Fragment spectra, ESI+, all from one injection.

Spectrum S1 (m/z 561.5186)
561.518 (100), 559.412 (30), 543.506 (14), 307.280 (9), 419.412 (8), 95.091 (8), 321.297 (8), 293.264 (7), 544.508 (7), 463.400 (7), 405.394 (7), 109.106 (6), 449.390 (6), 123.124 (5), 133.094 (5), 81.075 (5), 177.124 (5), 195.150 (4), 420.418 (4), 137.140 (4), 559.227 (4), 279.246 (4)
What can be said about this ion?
Precursor loses H2O to 543.506. No confident formula. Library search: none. RT = 6.8 min

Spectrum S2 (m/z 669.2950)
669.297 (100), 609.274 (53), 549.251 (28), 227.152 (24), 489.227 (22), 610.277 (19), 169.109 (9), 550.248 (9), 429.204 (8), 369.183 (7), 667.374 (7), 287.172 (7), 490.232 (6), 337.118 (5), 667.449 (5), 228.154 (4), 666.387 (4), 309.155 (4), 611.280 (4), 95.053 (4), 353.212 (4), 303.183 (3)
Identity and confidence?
Precursor loses C2H4O2 to 609.274, C6H12O6 to 489.227. No confident formula. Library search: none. RT = 5.3 min

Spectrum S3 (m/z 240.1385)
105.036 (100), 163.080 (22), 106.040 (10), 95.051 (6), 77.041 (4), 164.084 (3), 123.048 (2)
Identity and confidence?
Ranked ion formulas (unconfirmed): C8H22N3O3S+, score 0.08. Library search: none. RT = 4.6 min

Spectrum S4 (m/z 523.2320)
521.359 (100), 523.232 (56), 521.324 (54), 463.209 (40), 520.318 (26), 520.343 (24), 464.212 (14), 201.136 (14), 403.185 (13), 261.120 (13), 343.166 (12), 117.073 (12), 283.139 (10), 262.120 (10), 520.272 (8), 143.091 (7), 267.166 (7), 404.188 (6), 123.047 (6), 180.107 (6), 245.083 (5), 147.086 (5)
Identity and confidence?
Precursor loses C2H4O2 to 463.209, C6H12O6 to 343.166. No confident formula. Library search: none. RT = 5.0 min

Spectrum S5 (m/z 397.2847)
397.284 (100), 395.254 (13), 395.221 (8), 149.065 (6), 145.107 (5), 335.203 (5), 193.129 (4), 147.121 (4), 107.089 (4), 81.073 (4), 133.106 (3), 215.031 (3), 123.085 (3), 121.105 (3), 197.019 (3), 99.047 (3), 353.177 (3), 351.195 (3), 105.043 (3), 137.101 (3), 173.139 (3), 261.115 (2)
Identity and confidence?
No confident formula. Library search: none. RT = 5.1 min

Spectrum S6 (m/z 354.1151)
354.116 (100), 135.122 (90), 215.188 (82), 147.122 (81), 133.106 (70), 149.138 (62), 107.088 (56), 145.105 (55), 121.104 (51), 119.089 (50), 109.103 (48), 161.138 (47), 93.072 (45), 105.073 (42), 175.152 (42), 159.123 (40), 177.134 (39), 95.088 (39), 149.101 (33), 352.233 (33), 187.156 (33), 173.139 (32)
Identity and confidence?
Fragments with one fitting formula: 149.138 C5H17N4O+, 109.103 C8H13+. No confident formula. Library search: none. RT = 5.1 min

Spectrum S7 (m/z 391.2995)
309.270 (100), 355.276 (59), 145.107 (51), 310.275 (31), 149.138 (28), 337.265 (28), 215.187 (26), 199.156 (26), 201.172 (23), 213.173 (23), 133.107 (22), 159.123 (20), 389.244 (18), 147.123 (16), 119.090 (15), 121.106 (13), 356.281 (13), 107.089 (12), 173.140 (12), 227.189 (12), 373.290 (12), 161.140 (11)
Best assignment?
Precursor loses H2O to 373.290, 2 H2O to 355.276, 3 H2O to 337.265. Fragments with one fitting formula: 161.140 C6H17N4O+, 149.138 C5H17N4O+, 147.123 C5H15N4O+. No confident formula. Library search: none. RT = 5.6 min

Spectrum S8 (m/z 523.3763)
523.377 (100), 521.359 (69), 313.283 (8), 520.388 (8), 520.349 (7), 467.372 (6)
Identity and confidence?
Ranked ion formulas (unconfirmed): C29H51N2O6+, score 0.13. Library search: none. RT = 8.6 min

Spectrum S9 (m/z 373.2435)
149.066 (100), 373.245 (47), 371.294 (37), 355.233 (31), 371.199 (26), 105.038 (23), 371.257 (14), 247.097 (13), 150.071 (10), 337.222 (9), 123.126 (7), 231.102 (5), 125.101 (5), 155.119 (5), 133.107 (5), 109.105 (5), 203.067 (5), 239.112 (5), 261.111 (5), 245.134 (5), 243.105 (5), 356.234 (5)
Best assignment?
Best ion formula, uncertain: C23H33O4+. Much of the strong signal is not assigned to this ion. RT = 6.2 min

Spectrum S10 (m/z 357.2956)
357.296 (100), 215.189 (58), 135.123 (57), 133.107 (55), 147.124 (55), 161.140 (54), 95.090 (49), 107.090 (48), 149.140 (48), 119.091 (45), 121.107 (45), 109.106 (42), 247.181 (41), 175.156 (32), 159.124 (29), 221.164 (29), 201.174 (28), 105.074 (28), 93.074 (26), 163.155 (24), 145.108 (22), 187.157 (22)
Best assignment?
Fragments with one fitting formula: 163.155 C6H19N4O+, 161.140 C6H17N4O+, 149.140 C5H17N4O+, 147.124 C5H15N4O+. No confident formula. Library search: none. RT = 5.9 min

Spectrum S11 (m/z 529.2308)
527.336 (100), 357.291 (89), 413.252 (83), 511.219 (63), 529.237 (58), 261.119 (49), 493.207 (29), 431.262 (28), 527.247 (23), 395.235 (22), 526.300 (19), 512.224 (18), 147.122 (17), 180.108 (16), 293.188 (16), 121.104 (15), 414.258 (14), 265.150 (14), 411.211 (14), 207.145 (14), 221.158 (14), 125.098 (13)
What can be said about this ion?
Precursor loses H2O to 511.219, 2 H2O to 493.207. Fragments with one fitting formula: 125.098 C8H13O+. No confident formula. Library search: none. RT = 5.2 min

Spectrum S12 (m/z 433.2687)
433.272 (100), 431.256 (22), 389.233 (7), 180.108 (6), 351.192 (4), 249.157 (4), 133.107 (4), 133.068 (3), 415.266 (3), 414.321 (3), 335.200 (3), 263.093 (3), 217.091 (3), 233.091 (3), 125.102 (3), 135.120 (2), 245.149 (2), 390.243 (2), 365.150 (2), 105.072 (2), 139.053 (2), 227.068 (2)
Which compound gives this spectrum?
No confident formula. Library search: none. RT = 5.4 min

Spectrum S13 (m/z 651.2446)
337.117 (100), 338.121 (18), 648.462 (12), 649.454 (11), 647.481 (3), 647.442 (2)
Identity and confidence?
Best ion formula, uncertain: C34H36N4NaO8+. RT = 8.0 min

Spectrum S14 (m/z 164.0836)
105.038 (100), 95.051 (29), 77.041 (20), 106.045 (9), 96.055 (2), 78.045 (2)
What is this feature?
Ranked ion formulas (unconfirmed): C5H14N3OS+, score 0.10. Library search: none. RT = 4.5 min

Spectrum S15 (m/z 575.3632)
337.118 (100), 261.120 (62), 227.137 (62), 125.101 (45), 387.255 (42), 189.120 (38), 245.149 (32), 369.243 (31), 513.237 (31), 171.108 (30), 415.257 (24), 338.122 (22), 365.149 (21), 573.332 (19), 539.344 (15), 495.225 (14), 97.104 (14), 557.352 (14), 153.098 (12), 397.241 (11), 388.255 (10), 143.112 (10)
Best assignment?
Precursor loses H2O to 557.352, 2 H2O to 539.344. No confident formula. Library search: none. RT = 5.7 min

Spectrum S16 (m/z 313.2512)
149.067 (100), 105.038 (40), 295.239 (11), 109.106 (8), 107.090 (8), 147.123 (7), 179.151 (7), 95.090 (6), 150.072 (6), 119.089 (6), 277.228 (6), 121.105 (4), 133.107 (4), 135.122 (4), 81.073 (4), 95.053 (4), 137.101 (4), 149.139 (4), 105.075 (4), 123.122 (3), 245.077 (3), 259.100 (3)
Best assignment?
Precursor loses H2O to 295.239. No confident formula. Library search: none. RT = 5.9 min

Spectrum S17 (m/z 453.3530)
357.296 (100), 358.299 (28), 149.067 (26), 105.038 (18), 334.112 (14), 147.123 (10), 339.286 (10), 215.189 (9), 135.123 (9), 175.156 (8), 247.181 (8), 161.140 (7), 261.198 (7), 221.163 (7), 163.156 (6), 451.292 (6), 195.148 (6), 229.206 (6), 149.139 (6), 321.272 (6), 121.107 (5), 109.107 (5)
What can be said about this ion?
Fragments with one fitting formula: 163.156 C6H19N4O+, 161.140 C6H17N4O+, 149.139 C5H17N4O+. No confident formula. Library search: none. RT = 6.0 min

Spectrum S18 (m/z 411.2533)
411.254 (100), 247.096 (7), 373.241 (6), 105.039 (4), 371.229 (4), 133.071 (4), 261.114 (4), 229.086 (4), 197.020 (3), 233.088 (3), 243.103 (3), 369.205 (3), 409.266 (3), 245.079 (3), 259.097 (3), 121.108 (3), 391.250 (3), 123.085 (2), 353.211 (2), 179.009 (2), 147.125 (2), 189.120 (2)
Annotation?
Precursor loses HF to 391.250, C3H6 to 369.205. Fragments with one fitting formula: 147.125 C5H15N4O+. No confident formula. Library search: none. RT = 6.1 min

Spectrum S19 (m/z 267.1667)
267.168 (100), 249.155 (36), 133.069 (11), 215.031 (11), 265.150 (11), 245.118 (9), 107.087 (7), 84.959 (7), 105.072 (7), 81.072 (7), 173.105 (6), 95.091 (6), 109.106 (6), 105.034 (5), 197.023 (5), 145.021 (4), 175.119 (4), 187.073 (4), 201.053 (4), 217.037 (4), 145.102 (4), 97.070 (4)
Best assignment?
Precursor loses H2O to 249.155. Fragments with one fitting formula: 107.087 C8H11+. No confident formula. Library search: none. RT = 5.5 min

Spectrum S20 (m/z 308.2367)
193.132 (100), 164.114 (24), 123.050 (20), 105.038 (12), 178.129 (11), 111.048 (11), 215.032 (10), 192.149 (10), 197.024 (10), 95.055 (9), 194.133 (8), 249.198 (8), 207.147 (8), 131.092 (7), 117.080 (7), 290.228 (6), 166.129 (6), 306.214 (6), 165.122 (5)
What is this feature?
Ranked ion formulas (unconfirmed): C17H30N3O2+, score 0.10. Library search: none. RT = 6.3 min

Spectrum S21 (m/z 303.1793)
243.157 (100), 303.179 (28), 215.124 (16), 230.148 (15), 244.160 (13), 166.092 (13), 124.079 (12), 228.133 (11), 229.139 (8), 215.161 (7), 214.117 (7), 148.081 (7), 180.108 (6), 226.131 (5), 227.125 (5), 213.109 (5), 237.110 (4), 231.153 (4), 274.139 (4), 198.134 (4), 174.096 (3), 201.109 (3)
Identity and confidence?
Precursor loses C2H4O2 to 243.157. No confident formula. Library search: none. RT = 4.8 min

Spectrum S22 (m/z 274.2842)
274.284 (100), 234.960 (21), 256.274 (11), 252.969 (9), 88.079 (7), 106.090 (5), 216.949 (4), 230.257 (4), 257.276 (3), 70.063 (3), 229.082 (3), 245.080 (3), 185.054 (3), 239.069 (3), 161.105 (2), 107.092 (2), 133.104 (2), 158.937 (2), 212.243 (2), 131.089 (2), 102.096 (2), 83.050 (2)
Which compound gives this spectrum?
Precursor loses H2O to 256.274. Fragments with one fitting formula: 70.063 C4H8N+. No confident formula. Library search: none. RT = 5.3 min

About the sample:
Sample origin: Homo sapiens
Instrument: impact
Sample: material: feces; method: C18 reverse phase, positive ESI, Bruker Maxis Impact; clinical group: type 1 diabetes; extract: methanol-water (1:1)
Data set: SEED Grants - - Fecal
Accession: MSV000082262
